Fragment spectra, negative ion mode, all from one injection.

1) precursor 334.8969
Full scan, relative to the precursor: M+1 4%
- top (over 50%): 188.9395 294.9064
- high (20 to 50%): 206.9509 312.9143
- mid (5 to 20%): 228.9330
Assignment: Reads as inorganic or metal-containing ion. Estimated probability 0.80. Observed at 12.1 min.

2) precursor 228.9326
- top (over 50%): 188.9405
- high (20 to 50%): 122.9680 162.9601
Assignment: Reads as inorganic or metal-containing ion. Estimated probability 0.80. Observed at 14.9 min.

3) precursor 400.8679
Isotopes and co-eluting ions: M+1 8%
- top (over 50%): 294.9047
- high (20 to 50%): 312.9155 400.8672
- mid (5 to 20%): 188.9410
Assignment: Reads as inorganic or metal-containing ion. Estimated probability 0.80. Observed at 12.1 min.

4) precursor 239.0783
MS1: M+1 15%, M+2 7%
- top (over 50%): 221.0677 [C8H13O7- (loss of H2O)]
- mid (5 to 20%): 149.4881
Assignment: Ion C8H15O8-, likely [M-H]- of C8H16O8; structure open. A better scan would help confirm this. Estimated probability 0.77. Observed at 13.7 min.
Chance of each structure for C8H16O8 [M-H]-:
- 3,4,5,6,7,8-hexahydroxyoctanoic acid, O=C(O)CC(O)C(O)C(O)C(O)C(O)CO, p=0.05
- cyclooctane-1,2,3,4,5,6,7,8-octol, OC1C(O)C(O)C(O)C(O)C(O)C(O)C1O, p=0.05
- 2,4,5,6,7,8-hexahydroxyoctanoic acid, O=C(O)C(O)CC(O)C(O)C(O)C(O)CO (in silico), p=0.03
- other, p=0.87

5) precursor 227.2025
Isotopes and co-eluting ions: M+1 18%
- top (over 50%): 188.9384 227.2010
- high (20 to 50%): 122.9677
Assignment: Ion formula probably C14H27O2-. Some main peaks are unassigned, so the spectrum may be mixed. Observed at 14.7 min.

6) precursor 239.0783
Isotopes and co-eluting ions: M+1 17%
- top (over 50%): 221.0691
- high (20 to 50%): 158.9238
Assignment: The ion is C8H15O8-. A better scan would help confirm this. Observed at 13.6 min.

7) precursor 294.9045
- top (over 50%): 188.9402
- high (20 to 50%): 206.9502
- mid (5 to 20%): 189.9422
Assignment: Reads as inorganic or metal-containing ion. A better scan would help confirm this. Estimated probability 0.78. Observed at 14.9 min.

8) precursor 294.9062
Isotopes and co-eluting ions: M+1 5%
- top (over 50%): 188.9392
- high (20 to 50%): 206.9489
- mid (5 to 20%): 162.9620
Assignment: Reads as inorganic or metal-containing ion. Estimated probability 0.80. Observed at 14.9 min.

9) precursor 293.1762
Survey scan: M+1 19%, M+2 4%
- top (over 50%): 220.1469 [C14H20O2-•] 221.1549 [C14H21O2- (loss of C3H4O2)] 236.1055 [C13H16O4-•]
- high (20 to 50%): 222.1593
- mid (5 to 20%): 188.9396 192.1176 218.0980 237.1096
- low (up to 5%): 177.0944 193.1593
Assignment: Tentatively CC(C)(C)C1=CC(O)(CCC(=O)O)C=C(C(C)(C)C)C1=O or a related isomer (C17H26O4, [M-H]-). Estimated probability 0.50. Observed at 13.8 min.
Chance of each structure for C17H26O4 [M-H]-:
- CC(C)(C)C1=CC(O)(CCC(=O)O)C=C(C(C)(C)C)C1=O, p=0.33
- 2-(3,5-ditert-butyl-4-hydroxyphenoxy)propanoic acid, CC(Oc1cc(C(C)(C)C)c(O)c(C(C)(C)C)c1)C(=O)O, p=0.10
- other, p=0.57

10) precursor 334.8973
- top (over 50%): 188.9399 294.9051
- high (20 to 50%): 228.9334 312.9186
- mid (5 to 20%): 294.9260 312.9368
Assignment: Reads as inorganic or metal-containing ion. Estimated probability 0.80. Observed at 15.0 min.

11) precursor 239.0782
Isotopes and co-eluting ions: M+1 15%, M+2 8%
- top (over 50%): 221.0676 [C8H13O7- (loss of H2O)]
- high (20 to 50%): 203.0557 [C8H11O6- (loss of 2 H2O)] 222.0673
- mid (5 to 20%): 134.9549 152.9687 [C2HO8- (loss of C6H14)]
Assignment: Ion C8H15O8-, likely [M-H]- of C8H16O8; structure open. A better scan would help confirm this. Estimated probability 0.78. Observed at 13.7 min.

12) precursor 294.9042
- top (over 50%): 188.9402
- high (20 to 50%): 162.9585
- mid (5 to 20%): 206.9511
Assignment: Reads as inorganic or metal-containing ion. Estimated probability 0.80. Observed at 12.0 min.

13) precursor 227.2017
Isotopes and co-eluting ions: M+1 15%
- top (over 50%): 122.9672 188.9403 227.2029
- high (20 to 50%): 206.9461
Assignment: The ion is C14H27O2-. Some main peaks are unassigned, so the spectrum may be mixed. Observed at 14.8 min.

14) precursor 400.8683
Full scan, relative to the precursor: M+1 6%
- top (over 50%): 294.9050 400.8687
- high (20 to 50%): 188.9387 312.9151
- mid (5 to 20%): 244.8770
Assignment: Reads as inorganic or metal-containing ion. Estimated probability 0.80. Observed at 15.0 min.

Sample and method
Mass spectrometer: Bruker timsTOF
Study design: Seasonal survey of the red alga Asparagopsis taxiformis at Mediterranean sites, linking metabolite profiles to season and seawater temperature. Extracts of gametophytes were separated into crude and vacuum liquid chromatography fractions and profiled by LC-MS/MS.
Run type: blank
Data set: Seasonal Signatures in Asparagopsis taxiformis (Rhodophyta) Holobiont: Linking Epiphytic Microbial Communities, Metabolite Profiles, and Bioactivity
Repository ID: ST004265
